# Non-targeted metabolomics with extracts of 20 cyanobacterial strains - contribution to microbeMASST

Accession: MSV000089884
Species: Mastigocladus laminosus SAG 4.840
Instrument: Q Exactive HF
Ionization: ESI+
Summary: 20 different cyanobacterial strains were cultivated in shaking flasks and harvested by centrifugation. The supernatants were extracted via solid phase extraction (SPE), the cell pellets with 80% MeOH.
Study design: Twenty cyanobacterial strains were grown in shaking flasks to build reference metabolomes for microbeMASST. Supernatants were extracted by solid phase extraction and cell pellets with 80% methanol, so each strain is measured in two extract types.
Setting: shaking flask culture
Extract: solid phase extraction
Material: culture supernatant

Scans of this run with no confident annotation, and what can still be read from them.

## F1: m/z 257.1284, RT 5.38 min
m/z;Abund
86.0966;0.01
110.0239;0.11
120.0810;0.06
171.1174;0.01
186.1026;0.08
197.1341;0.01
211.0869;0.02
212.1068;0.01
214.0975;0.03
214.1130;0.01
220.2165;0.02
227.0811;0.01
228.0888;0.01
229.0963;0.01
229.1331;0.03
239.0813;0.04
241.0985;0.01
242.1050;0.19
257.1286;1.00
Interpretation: Tentative composition C15H17N2O2+.
Annotated peaks: 257.1286: C15H17N2O2+ precursor; 242.1050: C14H14N2O2+•; 241.0985: C14H13N2O2+ loss of CH4; 227.0811: C13H11N2O2+ loss of C2H6; 212.1068: C14H14NO+ loss of CH3NO; 211.0869: C13H11N2O+ loss of C2H6O; 171.1174: C13H15+ loss of C2H2N2O2; 120.0810: C8H10N+; 110.0239: C5H4NO2+; 86.0966: C5H12N+

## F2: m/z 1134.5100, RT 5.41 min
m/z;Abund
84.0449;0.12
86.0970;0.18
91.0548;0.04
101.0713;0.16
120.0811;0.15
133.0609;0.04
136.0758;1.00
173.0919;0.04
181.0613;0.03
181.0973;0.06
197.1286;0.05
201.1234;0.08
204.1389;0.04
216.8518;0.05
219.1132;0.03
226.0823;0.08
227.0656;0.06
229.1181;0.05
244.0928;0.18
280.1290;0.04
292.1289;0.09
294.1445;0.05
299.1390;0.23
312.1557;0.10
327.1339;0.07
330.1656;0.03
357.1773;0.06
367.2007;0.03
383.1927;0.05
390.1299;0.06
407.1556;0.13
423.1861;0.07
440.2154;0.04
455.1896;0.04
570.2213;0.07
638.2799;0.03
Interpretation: Low-mass fragments fit 136.0758 C8H10NO+, 120.0811 C8H10N+, 101.0713 C4H9N2O+, 86.0970 C5H12N+, 84.0449 C4H6NO+.

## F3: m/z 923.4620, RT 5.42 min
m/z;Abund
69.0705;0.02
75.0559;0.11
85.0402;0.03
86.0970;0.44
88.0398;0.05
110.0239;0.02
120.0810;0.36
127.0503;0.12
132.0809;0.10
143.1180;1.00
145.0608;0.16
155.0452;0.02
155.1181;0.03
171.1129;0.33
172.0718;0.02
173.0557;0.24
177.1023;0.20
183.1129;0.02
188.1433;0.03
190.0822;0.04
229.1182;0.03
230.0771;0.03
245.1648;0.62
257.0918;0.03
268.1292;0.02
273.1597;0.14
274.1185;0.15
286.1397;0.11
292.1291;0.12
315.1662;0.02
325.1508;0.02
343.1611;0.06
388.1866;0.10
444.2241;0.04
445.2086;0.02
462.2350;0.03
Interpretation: Low-mass fragments fit 173.0557 C6H9N2O4+, 171.1129 C8H15N2O2+, 145.0608 C5H9N2O3+, 143.1180 C7H15N2O+, 132.0809 C9H10N+, 127.0503 C5H7N2O2+, 120.0810 C8H10N+, 86.0970 C5H12N+, 75.0559 C2H7N2O+.

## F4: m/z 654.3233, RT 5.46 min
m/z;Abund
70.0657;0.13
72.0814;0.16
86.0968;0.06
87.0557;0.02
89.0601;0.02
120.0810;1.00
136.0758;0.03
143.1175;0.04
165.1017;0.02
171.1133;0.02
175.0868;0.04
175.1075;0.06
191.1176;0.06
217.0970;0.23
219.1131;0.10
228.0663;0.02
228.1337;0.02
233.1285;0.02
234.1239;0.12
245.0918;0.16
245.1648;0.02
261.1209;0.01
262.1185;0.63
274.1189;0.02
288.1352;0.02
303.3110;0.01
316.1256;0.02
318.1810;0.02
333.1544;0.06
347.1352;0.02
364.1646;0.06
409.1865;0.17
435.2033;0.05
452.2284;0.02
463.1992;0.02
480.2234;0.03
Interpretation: Low-mass fragments fit 120.0810 C8H10N+, 86.0968 C5H12N+, 72.0814 C4H10N+, 70.0657 C4H8N+.

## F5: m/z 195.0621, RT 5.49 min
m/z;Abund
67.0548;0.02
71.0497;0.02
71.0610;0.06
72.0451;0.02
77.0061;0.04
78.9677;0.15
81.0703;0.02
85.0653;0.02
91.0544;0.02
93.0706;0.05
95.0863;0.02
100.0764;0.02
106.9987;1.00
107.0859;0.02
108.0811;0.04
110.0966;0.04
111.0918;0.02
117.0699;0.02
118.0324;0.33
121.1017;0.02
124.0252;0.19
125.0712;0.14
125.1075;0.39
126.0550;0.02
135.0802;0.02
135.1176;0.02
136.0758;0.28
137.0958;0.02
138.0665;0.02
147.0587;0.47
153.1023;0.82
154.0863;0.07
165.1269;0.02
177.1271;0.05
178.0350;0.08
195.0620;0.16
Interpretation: Tentative composition C6H15N2OS2+. This spectrum alone may not be enough to confirm it.
Annotated peaks: 195.0620: C6H15N2OS2+ precursor; 178.0350: C6H12NOS2+ loss of NH3; 147.0587: C5H11N2OS+ loss of CH4S; 124.0252: C3H10NS2+ loss of C3H5NO; 118.0324: C4H8NOS+ loss of C2H7NS; 106.9987: C3H7S2+ loss of C3H8N2O; 78.9677: CH3S2+; 71.0610: C3H7N2+

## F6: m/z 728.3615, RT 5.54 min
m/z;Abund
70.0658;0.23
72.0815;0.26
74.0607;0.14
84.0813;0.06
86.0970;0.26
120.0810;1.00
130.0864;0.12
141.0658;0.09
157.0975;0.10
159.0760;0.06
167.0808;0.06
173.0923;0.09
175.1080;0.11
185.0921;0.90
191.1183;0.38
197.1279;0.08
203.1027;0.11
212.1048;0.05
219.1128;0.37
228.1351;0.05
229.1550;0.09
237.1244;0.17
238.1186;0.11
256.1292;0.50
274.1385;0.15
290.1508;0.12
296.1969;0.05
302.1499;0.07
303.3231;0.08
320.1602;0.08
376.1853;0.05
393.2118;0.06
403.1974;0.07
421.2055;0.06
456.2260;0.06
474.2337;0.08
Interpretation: Low-mass fragments fit 173.0923 C7H13N2O3+, 157.0975 C7H13N2O2+, 141.0658 C6H9N2O2+, 130.0864 C6H12NO2+, 120.0810 C8H10N+, 86.0970 C5H12N+, 84.0813 C5H10N+.

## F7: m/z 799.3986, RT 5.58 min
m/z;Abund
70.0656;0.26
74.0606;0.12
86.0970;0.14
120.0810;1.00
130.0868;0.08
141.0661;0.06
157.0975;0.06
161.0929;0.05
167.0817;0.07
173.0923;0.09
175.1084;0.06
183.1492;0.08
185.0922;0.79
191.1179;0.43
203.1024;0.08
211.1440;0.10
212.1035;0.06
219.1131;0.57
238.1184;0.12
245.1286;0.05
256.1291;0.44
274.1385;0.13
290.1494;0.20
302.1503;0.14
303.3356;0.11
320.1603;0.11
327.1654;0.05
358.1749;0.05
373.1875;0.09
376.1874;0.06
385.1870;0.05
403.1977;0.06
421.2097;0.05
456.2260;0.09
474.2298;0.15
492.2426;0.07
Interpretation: Tentative composition C38H55N8O11+. This ion alone may not settle the call.
Annotated peaks: 492.2426: C18H34N7O9+; 474.2298: C29H32NO5+; 456.2260: C23H30N5O5+; 376.1874: C19H26N3O5+; 327.1654: C13H27O9+; 302.1503: C16H20N3O3+; 290.1494: C13H18N6O2+•; 274.1385: C9H18N6O4+•; 256.1291: C11H18N3O4+; 245.1286: C14H17N2O2+; 238.1184: C11H16N3O3+; 219.1131: C12H15N2O2+; 212.1035: C9H14N3O3+; 211.1440: C11H19N2O2+; 203.1024: C8H15N2O4+; 191.1179: C11H15N2O+; 185.0922: C8H13N2O3+; 183.1492: C10H19N2O+; 175.1084: C7H15N2O3+; 173.0923: C7H13N2O3+; 167.0817: C8H11N2O2+; 161.0929: C6H13N2O3+; 157.0975: C7H13N2O2+; 141.0661: C6H9N2O2+; 130.0868: C6H12NO2+; 120.0810: C8H10N+; 86.0970: C5H12N+; 74.0606: C3H8NO+; 70.0656: C4H8N+

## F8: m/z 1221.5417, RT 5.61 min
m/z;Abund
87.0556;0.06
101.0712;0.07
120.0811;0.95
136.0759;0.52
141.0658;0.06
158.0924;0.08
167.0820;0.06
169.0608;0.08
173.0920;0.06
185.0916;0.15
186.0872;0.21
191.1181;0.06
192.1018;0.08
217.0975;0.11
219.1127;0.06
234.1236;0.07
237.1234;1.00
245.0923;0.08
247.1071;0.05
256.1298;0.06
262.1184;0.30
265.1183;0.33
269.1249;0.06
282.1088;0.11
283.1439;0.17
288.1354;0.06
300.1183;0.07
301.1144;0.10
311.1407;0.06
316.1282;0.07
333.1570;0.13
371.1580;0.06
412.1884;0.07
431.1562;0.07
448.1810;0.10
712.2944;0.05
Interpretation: Low-mass fragments fit 173.0920 C7H13N2O3+, 169.0608 C7H9N2O3+, 167.0820 C8H11N2O2+, 158.0924 C6H12N3O2+, 141.0658 C6H9N2O2+, 136.0759 C8H10NO+, 120.0811 C8H10N+, 101.0712 C4H9N2O+, 87.0556 C3H7N2O+.

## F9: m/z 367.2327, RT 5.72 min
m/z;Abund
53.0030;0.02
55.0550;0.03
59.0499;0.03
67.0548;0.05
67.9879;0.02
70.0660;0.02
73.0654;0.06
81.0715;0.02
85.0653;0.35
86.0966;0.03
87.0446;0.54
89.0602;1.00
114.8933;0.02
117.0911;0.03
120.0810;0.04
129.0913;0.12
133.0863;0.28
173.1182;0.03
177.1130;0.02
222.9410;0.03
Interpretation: Likely formula C17H34O8 ([M+H]+, ion C17H35O8+). Likely class: Organooxygen compounds.
Candidates for C17H34O8 [M+H]+, with the chance of each: C=CCOCCOCCOCCOCCOCCOCCOCCO, p=0.20; C=C(C)OCCOCCOCCOCCOCCOCCOCCO, p=0.10; not listed, p=0.70
Annotated peaks: 133.0863: C6H13O3+; 129.0913: C7H13O2+; 89.0602: C4H9O2+; 87.0446: C4H7O2+; 85.0653: C5H9O+; 73.0654: C4H9O+; 67.0548: C5H7+

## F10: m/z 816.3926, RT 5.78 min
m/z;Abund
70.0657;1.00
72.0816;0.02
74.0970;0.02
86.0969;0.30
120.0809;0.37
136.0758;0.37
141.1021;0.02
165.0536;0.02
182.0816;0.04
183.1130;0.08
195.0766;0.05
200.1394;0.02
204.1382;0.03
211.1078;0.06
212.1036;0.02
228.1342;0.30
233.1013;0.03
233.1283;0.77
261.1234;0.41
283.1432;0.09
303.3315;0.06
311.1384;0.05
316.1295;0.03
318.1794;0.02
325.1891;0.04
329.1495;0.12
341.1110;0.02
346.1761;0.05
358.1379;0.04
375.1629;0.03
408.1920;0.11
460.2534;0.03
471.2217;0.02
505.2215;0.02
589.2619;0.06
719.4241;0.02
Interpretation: Tentative composition C42H54N7O10+.
Annotated peaks: 589.2619: C27H37N6O9+; 408.1920: C23H26N3O4+; 346.1761: C18H24N3O4+; 261.1234: C14H17N2O3+; 233.1283: C13H17N2O2+; 228.1342: C10H18N3O3+; 211.1078: C10H15N2O3+; 195.0766: C9H11N2O3+; 183.1130: C9H15N2O2+; 182.0816: C9H12NO3+; 136.0758: C8H10NO+; 120.0809: C8H10N+; 86.0969: C5H12N+; 70.0657: C4H8N+

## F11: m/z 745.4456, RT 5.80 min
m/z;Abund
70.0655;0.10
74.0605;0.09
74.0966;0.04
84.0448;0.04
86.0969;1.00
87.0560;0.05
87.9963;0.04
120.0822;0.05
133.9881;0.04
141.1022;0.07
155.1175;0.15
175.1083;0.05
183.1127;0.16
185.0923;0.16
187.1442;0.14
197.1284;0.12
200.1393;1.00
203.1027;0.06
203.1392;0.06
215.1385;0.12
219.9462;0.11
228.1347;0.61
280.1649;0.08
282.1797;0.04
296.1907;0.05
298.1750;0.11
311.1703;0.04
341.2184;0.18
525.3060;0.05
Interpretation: Low-mass fragments fit 141.1022 C7H13N2O+, 86.0969 C5H12N+, 74.0605 C3H8NO+, 70.0655 C4H8N+.

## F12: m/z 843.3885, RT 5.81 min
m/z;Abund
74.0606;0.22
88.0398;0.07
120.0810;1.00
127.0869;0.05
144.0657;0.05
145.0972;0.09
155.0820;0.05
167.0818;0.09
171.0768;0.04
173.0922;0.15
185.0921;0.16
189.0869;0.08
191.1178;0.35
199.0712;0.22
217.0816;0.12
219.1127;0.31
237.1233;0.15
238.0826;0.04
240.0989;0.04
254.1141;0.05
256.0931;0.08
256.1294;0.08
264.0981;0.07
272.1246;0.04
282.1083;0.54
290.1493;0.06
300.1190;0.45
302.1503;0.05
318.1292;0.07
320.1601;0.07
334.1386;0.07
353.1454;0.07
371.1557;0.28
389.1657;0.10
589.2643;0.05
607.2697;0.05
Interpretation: Low-mass fragments fit 173.0922 C7H13N2O3+, 167.0818 C8H11N2O2+, 145.0972 C6H13N2O2+, 144.0657 C6H10NO3+, 120.0810 C8H10N+, 88.0398 C3H6NO2+, 74.0606 C3H8NO+.

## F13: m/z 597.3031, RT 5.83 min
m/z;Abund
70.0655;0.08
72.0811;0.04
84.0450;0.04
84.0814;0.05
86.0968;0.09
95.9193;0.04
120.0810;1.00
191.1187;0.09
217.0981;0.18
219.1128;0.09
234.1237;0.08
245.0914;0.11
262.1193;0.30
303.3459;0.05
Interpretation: The ion is C30H41N6O7+. Likely class: Polypeptides. A better scan would help confirm this.
Annotated peaks: 262.1193: C13H16N3O3+; 245.0914: C11H11N5O2+•; 234.1237: C12H16N3O2+; 219.1128: C12H15N2O2+; 217.0981: C12H13N2O2+; 191.1187: C11H15N2O+; 120.0810: C8H10N+; 86.0968: C5H12N+; 84.0814: C5H10N+; 72.0811: C4H10N+; 70.0655: C4H8N+

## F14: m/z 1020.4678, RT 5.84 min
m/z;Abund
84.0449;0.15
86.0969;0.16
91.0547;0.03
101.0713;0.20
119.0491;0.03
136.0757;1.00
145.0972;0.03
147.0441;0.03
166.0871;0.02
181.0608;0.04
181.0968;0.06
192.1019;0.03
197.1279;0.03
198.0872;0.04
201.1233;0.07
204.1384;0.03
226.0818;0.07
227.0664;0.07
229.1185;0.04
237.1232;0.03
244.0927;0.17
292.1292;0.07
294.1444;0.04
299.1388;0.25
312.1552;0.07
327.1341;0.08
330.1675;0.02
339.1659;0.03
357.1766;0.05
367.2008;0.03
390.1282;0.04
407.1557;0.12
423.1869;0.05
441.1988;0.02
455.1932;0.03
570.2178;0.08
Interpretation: Low-mass fragments fit 136.0757 C8H10NO+, 101.0713 C4H9N2O+, 86.0969 C5H12N+, 84.0449 C4H6NO+.

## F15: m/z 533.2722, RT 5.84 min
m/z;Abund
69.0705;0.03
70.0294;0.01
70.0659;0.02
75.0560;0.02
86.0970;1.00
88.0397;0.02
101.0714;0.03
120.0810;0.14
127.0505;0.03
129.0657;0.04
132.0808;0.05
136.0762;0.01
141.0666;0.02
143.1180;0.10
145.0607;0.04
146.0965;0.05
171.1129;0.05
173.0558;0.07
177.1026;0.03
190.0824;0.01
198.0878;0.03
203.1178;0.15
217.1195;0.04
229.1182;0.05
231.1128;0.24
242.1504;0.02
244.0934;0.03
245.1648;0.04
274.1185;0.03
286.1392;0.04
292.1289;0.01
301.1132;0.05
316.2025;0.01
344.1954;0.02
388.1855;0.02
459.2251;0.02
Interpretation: Low-mass fragments fit 173.0558 C6H9N2O4+, 146.0965 C10H12N+, 143.1180 C7H15N2O+, 120.0810 C8H10N+, 86.0970 C5H12N+.

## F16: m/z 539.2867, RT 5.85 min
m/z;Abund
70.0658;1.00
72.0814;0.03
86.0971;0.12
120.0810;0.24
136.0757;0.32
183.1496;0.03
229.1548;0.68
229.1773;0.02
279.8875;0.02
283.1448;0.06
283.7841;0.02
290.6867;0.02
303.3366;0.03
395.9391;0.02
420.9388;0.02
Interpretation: Tentative composition C29H39N4O6+.
Annotated peaks: 283.1448: C17H19N2O2+; 229.1548: C11H21N2O3+; 136.0757: C8H10NO+; 120.0810: C8H10N+; 86.0971: C5H12N+; 70.0658: C4H8N+
